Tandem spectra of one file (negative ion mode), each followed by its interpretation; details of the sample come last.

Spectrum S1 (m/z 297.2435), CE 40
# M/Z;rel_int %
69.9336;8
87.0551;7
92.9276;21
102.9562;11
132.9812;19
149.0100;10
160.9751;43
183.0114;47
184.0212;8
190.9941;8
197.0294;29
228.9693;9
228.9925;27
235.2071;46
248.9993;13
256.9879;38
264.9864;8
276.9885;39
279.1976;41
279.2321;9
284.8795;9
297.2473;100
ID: Best ion formula, uncertain: C18H33O3-. The spectrum may be mixed. Retention 7.7 min.

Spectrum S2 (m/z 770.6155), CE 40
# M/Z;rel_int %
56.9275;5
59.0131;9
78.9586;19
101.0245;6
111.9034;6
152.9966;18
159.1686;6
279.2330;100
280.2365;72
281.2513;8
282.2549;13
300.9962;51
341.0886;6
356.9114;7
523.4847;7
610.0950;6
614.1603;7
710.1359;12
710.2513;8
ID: Best ion formula, uncertain: C44H84NO9-. The spectrum may be mixed. Retention 7.7 min.

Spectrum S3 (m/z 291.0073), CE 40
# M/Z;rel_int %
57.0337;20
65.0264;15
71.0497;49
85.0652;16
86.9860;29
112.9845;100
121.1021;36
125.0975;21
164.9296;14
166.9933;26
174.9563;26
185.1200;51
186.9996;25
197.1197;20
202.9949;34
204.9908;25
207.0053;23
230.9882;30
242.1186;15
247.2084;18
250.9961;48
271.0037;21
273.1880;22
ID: Unassigned. The spectrum may be mixed. Retention 7.6 min.

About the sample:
Organism or sample type: Triticum aestivum
Acquired on: Thermo Q Exactive HF-X Orbitrap
Study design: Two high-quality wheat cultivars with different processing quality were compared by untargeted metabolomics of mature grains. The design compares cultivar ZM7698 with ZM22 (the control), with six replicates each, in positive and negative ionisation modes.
Method: negative polarity, C18
Material: grain
Extract: 80% methanol
Strain: Zhoumai 22
Run details: cultivar: ZM22
Data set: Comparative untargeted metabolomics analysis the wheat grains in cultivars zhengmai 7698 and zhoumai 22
